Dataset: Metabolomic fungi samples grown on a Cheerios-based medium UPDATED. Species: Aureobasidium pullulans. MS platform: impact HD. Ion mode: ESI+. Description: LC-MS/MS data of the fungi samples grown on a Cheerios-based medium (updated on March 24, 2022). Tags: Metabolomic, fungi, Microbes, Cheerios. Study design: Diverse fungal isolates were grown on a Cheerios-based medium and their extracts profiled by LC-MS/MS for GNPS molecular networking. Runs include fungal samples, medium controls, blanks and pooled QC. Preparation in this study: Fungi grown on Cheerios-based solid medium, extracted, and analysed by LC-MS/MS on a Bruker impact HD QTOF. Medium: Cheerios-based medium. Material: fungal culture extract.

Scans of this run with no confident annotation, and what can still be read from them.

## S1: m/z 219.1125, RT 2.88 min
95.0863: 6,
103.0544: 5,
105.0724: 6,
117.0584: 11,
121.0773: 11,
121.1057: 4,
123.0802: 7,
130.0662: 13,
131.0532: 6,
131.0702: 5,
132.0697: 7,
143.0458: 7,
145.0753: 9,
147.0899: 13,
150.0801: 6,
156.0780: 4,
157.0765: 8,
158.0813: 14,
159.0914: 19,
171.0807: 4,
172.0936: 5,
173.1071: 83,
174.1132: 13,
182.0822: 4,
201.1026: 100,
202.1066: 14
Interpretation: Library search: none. Formula candidates: C12H15N2O2+, score 0.91. If right, neutral C12H14N2O2, [M+H]+. Losses from the precursor: H2O to 201.1026, CH2O2 to 173.1071, C2H4O2 to 159.0914. Low-mass fragments fit 173.1071 C11H13N2+, 159.0914 C10H11N2+, 145.0753 C9H9N2+. Commonly read as 159.0914 (tryptophan immonium), though other structures fit.

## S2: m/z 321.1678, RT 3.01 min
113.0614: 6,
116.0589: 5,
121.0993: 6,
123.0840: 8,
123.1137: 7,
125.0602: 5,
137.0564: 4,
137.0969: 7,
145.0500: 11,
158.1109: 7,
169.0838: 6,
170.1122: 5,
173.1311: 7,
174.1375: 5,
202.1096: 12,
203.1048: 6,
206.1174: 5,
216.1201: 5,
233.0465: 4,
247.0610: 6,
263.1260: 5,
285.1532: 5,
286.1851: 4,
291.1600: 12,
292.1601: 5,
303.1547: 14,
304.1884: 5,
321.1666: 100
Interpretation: Tentative composition C16H26NaO5+.

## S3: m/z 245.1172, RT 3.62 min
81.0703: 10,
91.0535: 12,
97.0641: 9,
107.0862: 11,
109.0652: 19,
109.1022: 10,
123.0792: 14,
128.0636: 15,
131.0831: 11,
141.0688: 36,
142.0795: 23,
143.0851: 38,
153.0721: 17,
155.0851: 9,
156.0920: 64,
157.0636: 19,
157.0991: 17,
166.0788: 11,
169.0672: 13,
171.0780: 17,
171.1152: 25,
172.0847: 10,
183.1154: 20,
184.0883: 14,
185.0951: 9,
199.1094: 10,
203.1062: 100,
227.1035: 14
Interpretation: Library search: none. No confident formula. Losses from the precursor: C2H2O to 203.1062. Low-mass fragments fit 155.0851 C12H11+, 143.0851 C11H11+, 81.0703 C6H9+.

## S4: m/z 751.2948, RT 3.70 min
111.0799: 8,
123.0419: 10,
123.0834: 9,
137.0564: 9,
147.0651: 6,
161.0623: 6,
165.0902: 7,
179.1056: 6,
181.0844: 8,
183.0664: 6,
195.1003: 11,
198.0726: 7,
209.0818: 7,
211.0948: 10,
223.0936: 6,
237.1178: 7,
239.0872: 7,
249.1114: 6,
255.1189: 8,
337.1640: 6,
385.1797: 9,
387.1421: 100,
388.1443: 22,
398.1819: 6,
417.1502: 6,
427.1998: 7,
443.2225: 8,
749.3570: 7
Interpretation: Tentative composition C38H48NaO14+. This ion alone may not settle the call. Confidence 0.77.

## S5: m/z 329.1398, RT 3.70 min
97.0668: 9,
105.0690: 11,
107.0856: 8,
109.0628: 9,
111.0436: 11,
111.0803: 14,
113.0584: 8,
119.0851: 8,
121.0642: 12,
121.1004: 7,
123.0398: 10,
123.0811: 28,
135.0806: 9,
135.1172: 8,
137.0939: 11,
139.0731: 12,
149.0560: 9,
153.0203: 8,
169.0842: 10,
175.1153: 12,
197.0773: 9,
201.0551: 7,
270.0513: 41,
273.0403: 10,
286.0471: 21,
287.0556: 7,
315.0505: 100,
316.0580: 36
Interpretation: Tentative composition C19H21O5+. This scan alone may not settle the call. Much of the strong signal is not assigned to this ion.

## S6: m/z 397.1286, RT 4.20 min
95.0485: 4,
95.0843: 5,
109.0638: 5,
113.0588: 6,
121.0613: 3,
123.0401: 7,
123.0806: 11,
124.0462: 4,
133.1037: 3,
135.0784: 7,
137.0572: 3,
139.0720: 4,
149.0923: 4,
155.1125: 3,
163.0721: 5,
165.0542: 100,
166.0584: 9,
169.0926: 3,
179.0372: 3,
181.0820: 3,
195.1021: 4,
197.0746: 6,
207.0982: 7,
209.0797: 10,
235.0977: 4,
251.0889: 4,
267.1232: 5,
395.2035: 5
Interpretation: Likely formula C22H20O7 ([M+H]+, ion C22H21O7+). Confidence 0.77.

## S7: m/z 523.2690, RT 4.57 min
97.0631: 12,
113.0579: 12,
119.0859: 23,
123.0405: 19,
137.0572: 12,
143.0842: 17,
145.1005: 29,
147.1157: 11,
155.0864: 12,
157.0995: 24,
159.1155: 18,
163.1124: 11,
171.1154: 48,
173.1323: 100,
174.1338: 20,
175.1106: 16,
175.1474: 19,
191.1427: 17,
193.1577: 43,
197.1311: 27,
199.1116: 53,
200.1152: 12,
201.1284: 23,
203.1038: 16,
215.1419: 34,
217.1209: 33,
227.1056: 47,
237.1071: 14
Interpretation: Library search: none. No confident formula. Low-mass fragments fit 173.1323 C13H17+, 145.1005 C11H13+, 119.0859 C9H11+.

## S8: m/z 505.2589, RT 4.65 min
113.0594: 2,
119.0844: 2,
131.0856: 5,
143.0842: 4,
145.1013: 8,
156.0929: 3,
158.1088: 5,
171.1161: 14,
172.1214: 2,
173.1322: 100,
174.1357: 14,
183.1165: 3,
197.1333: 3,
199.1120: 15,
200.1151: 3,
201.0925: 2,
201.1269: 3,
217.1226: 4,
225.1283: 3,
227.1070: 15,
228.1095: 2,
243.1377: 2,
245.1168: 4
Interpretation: Tentative composition C31H37O6+. Confidence 0.52.

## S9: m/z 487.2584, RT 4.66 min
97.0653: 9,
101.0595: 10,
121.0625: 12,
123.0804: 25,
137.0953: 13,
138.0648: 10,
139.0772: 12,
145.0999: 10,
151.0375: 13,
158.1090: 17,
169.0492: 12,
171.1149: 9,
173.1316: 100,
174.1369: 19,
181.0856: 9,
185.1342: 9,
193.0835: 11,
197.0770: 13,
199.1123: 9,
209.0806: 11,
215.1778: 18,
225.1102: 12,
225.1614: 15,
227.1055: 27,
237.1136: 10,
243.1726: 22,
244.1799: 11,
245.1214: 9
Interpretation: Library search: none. No confident formula. Low-mass fragments fit 173.1316 C13H17+, 169.0492 C8H9O4+, 101.0595 C5H9O2+.

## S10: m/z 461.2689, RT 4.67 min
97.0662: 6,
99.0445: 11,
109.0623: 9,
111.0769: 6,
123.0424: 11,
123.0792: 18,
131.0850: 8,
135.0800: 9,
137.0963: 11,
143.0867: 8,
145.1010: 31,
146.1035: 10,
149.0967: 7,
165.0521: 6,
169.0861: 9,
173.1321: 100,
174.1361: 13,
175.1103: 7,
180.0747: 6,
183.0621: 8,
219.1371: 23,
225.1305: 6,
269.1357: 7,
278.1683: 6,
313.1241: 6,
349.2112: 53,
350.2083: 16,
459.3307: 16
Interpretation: Tentative composition C30H37O4+. Confidence 0.55.
Chance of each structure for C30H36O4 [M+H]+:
4,4'-diapolycopenedioic acid, CC(C=CC=C(C)C=CC=C(C)C(=O)O)=CC=CC=C(C)C=CC=C(C)C=CC=C(C)C(=O)O: 0.32
none of these: 0.68

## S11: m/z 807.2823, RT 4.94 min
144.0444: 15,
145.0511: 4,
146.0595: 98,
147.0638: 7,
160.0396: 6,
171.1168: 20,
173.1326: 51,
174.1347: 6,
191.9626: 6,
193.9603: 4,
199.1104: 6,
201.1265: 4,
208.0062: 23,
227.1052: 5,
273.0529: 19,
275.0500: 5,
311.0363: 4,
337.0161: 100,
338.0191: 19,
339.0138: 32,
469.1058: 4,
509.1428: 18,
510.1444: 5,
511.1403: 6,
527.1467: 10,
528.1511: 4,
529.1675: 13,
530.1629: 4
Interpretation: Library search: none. No confident formula. Low-mass fragments fit 173.1326 C13H17+, 171.1168 C13H15+.

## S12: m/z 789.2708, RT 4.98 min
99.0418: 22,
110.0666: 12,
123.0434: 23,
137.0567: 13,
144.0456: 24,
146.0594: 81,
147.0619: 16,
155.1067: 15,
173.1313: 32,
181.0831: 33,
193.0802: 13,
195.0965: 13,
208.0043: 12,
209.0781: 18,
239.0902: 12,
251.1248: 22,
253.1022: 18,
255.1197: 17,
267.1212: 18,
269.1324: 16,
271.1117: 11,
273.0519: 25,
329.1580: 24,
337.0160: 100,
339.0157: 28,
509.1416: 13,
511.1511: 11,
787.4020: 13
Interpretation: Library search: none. No confident formula. Low-mass fragments fit 155.1067 C9H15O2+.

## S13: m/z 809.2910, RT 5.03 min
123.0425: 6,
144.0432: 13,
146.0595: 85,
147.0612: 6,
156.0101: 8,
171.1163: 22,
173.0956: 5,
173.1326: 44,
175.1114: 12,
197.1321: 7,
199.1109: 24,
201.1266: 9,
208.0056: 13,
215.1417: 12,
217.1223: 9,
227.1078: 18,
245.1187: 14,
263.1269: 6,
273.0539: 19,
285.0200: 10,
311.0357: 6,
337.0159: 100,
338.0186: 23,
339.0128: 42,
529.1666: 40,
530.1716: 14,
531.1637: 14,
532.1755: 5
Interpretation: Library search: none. No confident formula. Low-mass fragments fit 173.1326 C13H17+, 171.1163 C13H15+.

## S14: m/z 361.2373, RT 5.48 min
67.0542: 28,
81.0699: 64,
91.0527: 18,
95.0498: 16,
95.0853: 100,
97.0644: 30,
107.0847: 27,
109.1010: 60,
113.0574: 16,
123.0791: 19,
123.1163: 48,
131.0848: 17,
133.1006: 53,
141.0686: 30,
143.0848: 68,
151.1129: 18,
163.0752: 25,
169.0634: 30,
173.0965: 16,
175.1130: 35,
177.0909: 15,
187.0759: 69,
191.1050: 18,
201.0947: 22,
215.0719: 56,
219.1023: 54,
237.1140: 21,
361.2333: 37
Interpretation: Likely formula C22H32O4 ([M+H]+, ion C22H33O4+). Confidence 0.77.

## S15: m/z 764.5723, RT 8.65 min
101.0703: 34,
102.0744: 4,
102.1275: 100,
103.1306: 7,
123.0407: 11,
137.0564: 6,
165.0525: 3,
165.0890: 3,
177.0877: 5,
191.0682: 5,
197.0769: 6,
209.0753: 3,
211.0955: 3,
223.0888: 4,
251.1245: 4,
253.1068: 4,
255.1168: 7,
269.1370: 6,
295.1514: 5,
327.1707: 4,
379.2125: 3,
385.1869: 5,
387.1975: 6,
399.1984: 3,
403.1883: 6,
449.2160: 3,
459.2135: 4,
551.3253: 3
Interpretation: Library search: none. No confident formula. Low-mass fragments fit 102.1275 C6H16N+, 101.0703 C4H9N2O+.
